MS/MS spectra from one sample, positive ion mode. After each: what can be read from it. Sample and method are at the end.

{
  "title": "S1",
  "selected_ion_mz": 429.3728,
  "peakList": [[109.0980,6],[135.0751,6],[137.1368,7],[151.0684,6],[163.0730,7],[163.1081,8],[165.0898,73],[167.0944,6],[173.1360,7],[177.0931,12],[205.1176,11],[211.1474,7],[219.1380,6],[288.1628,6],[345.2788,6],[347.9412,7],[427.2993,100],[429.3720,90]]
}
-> Best ion formula, uncertain: C29H49O2+. Elutes at 9.7 min.

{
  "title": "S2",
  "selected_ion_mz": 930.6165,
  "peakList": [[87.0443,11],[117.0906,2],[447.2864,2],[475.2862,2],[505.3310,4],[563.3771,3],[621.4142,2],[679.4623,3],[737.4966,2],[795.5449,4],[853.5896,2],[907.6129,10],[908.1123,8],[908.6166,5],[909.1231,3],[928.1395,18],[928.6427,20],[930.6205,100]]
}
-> Small ions: 87.0443 C4H7O2+. No confident formula. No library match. Elutes at 9.7 min.

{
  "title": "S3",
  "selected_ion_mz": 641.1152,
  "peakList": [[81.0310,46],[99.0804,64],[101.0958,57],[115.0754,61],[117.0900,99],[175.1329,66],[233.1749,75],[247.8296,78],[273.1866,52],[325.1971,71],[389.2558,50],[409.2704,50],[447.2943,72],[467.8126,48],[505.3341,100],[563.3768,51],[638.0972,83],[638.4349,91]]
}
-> Best ion formula, uncertain: C30H25O16+. This scan alone may not settle the call. Much of the strong signal is not assigned to this ion. Elutes at 9.7 min.

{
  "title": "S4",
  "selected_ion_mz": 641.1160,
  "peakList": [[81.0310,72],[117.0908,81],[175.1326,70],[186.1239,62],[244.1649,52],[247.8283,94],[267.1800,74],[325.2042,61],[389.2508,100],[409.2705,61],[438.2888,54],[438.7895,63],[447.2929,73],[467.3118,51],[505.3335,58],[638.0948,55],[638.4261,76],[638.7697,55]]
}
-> Best ion formula, uncertain: C30H25O16+. This scan alone may not settle the call. Much of the strong signal is not assigned to this ion. Elutes at 9.7 min.

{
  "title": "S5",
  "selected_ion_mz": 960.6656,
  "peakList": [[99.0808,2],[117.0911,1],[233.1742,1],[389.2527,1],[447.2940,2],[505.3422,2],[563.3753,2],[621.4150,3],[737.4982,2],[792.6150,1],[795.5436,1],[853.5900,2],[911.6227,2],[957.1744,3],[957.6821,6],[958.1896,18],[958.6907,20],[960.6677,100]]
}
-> Small ions: 117.0911 C6H13O2+, 99.0808 C6H11O+. No confident formula. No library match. Elutes at 9.7 min.

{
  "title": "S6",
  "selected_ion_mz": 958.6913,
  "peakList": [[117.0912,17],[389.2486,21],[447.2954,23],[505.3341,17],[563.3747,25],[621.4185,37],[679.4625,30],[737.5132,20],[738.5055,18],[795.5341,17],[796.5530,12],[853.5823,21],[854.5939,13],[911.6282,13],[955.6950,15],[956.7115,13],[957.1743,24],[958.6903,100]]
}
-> Small ions: 117.0912 C6H13O2+. No confident formula. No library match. Elutes at 9.7 min.

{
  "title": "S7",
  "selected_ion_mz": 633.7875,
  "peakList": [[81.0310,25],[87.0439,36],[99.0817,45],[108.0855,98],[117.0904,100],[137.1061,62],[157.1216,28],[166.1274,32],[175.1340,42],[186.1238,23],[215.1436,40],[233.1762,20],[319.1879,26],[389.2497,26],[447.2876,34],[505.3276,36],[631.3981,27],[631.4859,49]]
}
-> Small ions: 87.0439 C4H7O2+. No confident formula. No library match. Elutes at 9.7 min.

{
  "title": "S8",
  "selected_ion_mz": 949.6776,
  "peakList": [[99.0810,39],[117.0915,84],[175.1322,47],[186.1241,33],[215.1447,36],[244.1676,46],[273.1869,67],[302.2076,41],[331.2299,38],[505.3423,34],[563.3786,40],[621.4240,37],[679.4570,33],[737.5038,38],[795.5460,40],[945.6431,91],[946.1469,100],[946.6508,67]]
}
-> Small ions: 117.0915 C6H13O2+, 99.0810 C6H11O+. No confident formula. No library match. Elutes at 9.8 min.

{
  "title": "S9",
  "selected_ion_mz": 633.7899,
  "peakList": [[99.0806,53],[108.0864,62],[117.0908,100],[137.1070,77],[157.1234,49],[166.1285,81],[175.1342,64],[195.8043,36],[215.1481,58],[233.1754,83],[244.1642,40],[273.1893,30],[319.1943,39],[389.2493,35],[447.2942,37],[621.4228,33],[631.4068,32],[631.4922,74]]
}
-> Small ions: 137.1070 C8H13N2+, 99.0806 C6H11O+. No confident formula. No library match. Elutes at 9.8 min.

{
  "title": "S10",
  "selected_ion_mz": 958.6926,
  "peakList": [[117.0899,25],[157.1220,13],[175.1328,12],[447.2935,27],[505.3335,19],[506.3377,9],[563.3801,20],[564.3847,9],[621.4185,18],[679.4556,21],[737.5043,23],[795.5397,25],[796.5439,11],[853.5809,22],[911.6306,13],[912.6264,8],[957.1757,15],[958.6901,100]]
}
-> No confident formula. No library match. Elutes at 9.7 min.

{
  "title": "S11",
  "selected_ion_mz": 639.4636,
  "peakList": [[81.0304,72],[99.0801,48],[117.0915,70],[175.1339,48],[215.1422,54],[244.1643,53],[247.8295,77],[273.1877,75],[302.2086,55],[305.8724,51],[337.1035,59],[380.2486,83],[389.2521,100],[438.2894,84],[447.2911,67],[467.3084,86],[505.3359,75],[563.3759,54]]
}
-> Small ions: 117.0915 C6H13O2+. No confident formula. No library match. Elutes at 9.8 min.

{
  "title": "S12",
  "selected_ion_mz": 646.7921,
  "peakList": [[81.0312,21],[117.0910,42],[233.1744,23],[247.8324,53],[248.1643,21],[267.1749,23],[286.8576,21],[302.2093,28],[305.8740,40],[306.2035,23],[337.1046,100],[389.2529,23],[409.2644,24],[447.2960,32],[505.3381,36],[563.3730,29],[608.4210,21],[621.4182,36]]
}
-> Small ions: 117.0910 C6H13O2+. No confident formula. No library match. Elutes at 9.7 min.

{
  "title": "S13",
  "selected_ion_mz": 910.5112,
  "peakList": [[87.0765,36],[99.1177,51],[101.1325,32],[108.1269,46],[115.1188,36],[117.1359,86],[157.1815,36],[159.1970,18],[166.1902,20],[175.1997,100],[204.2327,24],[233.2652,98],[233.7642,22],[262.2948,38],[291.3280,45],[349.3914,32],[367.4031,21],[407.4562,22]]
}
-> Small ions: 101.1325 C7H17+, 99.1177 C7H15+. No confident formula. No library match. Elutes at 9.6 min.

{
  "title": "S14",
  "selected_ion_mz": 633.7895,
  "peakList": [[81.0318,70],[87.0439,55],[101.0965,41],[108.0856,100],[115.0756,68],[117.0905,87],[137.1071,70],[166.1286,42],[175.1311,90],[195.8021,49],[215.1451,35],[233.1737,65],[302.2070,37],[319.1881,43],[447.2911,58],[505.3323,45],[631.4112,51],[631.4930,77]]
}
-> Small ions: 137.1071 C8H13N2+, 115.0756 C6H11O2+, 101.0965 C6H13O+, 87.0439 C4H7O2+. No confident formula. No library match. Elutes at 9.8 min.

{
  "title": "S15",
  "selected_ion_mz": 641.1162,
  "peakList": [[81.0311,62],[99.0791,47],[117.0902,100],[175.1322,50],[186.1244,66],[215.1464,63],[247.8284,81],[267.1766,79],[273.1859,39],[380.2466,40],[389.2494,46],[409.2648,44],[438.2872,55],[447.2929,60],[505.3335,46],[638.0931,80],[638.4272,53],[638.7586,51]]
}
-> Best ion formula, uncertain: C30H25O16+. This scan alone may not settle the call. Much of the strong signal is not assigned to this ion. Elutes at 9.7 min.

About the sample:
Source: Homo sapiens
Instrument: maXis
Material: feces
Title: Danone fermentation study
